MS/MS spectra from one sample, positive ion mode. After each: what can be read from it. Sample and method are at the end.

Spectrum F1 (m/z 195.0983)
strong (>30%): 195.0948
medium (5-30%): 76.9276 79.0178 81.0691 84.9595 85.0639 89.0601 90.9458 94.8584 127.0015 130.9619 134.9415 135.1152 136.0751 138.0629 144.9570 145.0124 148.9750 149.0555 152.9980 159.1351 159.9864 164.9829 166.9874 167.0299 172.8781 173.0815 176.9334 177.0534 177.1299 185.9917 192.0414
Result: Neutral losses: C2H6O to 149.0555. It comes off at 0.5 min.

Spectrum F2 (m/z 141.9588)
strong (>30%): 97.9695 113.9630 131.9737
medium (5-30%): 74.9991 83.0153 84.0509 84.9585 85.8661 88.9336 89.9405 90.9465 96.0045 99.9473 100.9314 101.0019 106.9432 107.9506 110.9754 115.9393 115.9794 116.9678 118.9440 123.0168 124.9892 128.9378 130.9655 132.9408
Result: Reads as inorganic or metal-containing ion. Confidence 0.80. It comes off at 0.3 min.

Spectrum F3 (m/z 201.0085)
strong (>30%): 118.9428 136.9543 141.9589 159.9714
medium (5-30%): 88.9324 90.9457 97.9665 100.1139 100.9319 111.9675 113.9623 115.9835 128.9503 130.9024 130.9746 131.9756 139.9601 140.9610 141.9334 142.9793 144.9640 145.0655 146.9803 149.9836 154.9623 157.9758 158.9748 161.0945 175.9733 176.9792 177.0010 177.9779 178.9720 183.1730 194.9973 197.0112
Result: Reads as inorganic or metal-containing ion. Confidence 0.65. It comes off at 0.6 min.

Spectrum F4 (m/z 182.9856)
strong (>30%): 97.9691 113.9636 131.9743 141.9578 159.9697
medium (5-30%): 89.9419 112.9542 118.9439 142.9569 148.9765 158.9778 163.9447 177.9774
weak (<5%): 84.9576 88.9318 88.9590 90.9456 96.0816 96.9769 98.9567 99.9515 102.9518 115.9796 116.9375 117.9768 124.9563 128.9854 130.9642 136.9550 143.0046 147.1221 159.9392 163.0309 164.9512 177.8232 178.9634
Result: Reads as inorganic or metal-containing ion. Confidence 0.80. It comes off at 0.5 min.

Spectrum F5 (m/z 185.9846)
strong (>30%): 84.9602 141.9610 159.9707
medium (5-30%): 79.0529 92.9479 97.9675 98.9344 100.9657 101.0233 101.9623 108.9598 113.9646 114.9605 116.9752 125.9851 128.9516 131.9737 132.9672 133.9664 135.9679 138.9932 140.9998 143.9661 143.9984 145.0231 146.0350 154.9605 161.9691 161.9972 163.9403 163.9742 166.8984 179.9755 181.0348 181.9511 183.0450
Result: Reads as inorganic or metal-containing ion. Confidence 0.65. It comes off at 0.5 min.

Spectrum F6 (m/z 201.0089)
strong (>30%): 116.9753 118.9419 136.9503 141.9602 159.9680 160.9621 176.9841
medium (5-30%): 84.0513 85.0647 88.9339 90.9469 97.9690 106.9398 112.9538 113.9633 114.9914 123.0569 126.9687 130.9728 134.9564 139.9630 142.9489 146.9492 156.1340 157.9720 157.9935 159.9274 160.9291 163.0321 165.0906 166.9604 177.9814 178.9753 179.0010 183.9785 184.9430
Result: Reads as inorganic or metal-containing ion. Confidence 0.65. It comes off at 0.5 min.

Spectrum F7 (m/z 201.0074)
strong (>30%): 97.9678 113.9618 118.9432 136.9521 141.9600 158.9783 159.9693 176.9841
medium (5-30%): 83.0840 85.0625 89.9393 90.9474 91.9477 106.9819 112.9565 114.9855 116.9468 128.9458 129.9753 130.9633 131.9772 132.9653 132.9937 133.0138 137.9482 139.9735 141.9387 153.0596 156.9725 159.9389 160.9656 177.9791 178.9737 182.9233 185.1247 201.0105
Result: Reads as inorganic or metal-containing ion. Confidence 0.65. It comes off at 0.6 min.

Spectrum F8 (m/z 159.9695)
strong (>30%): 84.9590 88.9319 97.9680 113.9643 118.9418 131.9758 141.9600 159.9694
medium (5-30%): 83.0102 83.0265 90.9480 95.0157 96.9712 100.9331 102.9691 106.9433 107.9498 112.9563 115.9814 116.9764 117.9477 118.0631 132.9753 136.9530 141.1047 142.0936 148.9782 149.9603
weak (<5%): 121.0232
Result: Reads as inorganic or metal-containing ion. Confidence 0.80. It comes off at 0.3 min.

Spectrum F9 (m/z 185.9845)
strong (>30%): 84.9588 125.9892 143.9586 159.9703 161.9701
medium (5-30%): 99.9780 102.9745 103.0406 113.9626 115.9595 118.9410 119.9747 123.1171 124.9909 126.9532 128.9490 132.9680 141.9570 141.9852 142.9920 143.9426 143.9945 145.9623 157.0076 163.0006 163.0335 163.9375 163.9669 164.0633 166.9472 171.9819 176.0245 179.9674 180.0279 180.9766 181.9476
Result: Reads as inorganic or metal-containing ion. Confidence 0.65. It comes off at 0.6 min.

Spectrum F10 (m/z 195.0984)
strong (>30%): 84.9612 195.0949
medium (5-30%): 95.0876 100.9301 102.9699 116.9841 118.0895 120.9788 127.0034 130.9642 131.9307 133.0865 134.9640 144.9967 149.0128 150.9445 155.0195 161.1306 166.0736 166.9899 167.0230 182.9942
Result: Unassigned. It comes off at 0.4 min.

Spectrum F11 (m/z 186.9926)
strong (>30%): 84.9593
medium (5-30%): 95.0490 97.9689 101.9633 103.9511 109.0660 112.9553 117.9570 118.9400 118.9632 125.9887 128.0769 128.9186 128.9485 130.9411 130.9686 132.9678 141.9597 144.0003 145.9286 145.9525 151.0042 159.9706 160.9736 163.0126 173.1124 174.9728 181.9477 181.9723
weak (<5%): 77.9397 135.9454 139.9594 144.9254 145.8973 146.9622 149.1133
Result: Reads as inorganic or metal-containing ion. Confidence 0.65. It comes off at 0.5 min.

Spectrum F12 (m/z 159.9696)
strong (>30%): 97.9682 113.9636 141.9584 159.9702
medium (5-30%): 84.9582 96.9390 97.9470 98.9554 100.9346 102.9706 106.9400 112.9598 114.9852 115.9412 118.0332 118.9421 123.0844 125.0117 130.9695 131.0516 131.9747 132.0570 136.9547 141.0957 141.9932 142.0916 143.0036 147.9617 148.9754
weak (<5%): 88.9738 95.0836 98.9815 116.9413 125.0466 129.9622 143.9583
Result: Reads as inorganic or metal-containing ion. Confidence 0.65. It comes off at 0.3 min.

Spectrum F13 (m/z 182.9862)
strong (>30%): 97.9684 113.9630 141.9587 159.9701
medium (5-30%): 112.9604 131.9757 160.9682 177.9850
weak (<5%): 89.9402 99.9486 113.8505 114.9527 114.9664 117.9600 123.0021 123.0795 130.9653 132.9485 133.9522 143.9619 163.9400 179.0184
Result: Reads as inorganic or metal-containing ion. Confidence 0.80. It comes off at 0.6 min.

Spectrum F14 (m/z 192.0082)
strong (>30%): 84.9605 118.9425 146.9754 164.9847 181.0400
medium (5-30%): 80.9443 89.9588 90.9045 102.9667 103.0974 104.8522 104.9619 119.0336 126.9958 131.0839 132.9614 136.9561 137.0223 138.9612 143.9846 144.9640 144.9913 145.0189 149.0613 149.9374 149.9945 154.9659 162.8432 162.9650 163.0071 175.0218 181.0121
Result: Reads as inorganic or metal-containing ion. Confidence 0.65. It comes off at 0.4 min.

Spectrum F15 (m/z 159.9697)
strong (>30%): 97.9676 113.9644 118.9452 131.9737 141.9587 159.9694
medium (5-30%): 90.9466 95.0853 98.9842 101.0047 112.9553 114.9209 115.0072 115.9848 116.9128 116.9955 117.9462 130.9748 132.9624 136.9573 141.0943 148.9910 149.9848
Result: Reads as inorganic or metal-containing ion. Confidence 0.80. It comes off at 0.3 min.

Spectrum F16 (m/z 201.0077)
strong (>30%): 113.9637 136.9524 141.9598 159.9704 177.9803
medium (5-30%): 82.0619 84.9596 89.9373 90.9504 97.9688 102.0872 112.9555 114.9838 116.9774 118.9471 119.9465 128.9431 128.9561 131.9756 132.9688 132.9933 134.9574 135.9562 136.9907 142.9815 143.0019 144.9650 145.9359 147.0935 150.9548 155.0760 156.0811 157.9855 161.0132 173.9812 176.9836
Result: Reads as inorganic or metal-containing ion. Confidence 0.65. It comes off at 0.5 min.

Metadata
Instrument: maXis 4G
Sample: run type: blank
Project: Nobel twin study blood plasma
